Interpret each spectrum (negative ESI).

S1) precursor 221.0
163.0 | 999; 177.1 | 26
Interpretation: The ion is C8H5Cl2O3-. The selected precursor is its M+2 isotope peak. RT = 1499 s Energy setting: 35.

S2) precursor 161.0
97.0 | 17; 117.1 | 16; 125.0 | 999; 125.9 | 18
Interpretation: Ion formula probably C6H3Cl2O-. May be an in-source fragment. RT = 1487 s Energy setting: 35.

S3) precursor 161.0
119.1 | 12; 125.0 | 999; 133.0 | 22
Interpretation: The ion is C6H3Cl2O-. May be an in-source fragment. RT = 1485 s Energy setting: 35.

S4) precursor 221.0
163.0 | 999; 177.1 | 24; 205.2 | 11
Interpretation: The ion is C8H5Cl2O3-. The selected precursor is its M+2 isotope peak. RT = 1495 s Energy setting: 35.

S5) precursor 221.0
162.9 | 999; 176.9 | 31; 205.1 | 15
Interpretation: Ion formula probably C8H5Cl2O3-. The selected precursor is its M+2 isotope peak. RT = 1490 s Energy setting: 35.

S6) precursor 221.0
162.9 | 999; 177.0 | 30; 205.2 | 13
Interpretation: The ion is C8H5Cl2O3-. The selected precursor is its M+2 isotope peak. RT = 1503 s Energy setting: 35.

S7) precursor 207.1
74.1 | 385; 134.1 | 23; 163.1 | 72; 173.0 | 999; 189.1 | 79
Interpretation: Ion formula probably C10H11N2OS-. May be an in-source fragment. RT = 1491 s Energy setting: 35.

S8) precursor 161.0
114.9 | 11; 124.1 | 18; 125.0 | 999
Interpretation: The ion is C6H3Cl2O-. May be an in-source fragment. RT = 1499 s Energy setting: 35.

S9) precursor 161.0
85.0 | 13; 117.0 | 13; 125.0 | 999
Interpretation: Ion formula probably C6H3Cl2O-. A better scan would help confirm this. RT = 1508 s Energy setting: 35.

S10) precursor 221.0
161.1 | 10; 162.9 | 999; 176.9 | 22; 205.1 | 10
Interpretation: The ion is C8H5Cl2O3-. The selected precursor is its M+2 isotope peak. RT = 1487 s Energy setting: 35.

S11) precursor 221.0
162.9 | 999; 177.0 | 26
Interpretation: Ion formula probably C8H5Cl2O3-. The selected precursor is its M+2 isotope peak. RT = 1508 s Energy setting: 35.

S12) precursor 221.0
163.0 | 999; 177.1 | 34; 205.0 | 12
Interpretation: The ion is C8H5Cl2O3-. The selected precursor is its M+2 isotope peak. RT = 1497 s Energy setting: 35.

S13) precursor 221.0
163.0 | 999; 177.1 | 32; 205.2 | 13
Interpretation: Ion formula probably C8H5Cl2O3-. The selected precursor is its M+2 isotope peak. RT = 1501 s Energy setting: 35.

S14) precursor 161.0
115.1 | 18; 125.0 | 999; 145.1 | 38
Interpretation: Ion formula probably C6H3Cl2O-. A better scan would help confirm this. RT = 1510 s Energy setting: 35.

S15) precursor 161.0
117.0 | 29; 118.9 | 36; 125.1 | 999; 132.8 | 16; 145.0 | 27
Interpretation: Ion formula probably C6H3Cl2O-. May be an in-source fragment. RT = 1501 s Energy setting: 35.

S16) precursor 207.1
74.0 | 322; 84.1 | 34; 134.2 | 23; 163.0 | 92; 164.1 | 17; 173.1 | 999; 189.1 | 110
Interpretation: Ion formula probably C10H11N2OS-. May be an in-source fragment. RT = 1508 s Energy setting: 35.

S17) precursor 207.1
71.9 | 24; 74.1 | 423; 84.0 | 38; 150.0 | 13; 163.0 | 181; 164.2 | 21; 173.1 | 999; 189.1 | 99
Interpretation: Ion formula probably C10H11N2OS-. May be an in-source fragment. RT = 1510 s Energy setting: 35.

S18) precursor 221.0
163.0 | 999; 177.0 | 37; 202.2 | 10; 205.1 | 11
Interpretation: Ion formula probably C8H5Cl2O3-. The selected precursor is its M+2 isotope peak. RT = 1485 s Energy setting: 35.

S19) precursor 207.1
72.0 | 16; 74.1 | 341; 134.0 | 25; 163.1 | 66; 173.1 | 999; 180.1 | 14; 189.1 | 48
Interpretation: Ion formula probably C10H11N2OS-. May be an in-source fragment. RT = 1496 s Energy setting: 35.

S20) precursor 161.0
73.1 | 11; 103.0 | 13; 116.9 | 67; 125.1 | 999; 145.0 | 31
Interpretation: The ion is C6H3Cl2O-. May be an in-source fragment. RT = 1503 s Energy setting: 35.

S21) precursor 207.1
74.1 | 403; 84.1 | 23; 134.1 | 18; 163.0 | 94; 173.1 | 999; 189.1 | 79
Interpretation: Ion formula probably C10H11N2OS-. May be an in-source fragment. RT = 1492 s Energy setting: 35.

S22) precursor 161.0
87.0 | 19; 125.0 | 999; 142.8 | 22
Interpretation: Ion formula probably C6H3Cl2O-. A better scan would help confirm this. RT = 1505 s Energy setting: 35.

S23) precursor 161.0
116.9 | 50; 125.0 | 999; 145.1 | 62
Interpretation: Ion formula probably C6H3Cl2O-. A better scan would help confirm this. RT = 1506 s Energy setting: 35.

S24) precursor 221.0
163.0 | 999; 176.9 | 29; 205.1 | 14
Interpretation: Ion formula probably C8H5Cl2O3-. The selected precursor is its M+2 isotope peak. RT = 1483 s Energy setting: 35.

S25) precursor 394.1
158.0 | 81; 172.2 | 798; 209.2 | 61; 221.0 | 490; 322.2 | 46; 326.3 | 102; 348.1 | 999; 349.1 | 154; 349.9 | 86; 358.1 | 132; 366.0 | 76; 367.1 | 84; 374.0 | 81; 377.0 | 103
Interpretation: Ion formula probably C17H20N3O6S-. This ion alone may not settle the call. RT = 1489 s Energy setting: 35.

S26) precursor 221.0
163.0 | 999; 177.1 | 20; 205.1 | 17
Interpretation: The ion is C8H5Cl2O3-. The selected precursor is its M+2 isotope peak. RT = 1506 s Energy setting: 35.

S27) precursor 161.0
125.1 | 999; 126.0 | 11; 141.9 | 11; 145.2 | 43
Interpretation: Ion formula probably C6H3Cl2O-. May be an in-source fragment. RT = 1480 s Energy setting: 35.

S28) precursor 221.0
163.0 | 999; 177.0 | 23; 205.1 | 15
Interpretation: Ion formula probably C8H5Cl2O3-. The selected precursor is its M+2 isotope peak. RT = 1481 s Energy setting: 35.

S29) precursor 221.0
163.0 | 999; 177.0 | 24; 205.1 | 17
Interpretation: Ion formula probably C8H5Cl2O3-. The selected precursor is its M+2 isotope peak. RT = 1494 s Energy setting: 35.

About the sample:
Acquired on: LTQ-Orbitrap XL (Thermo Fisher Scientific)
Run details: blank or medium control
Data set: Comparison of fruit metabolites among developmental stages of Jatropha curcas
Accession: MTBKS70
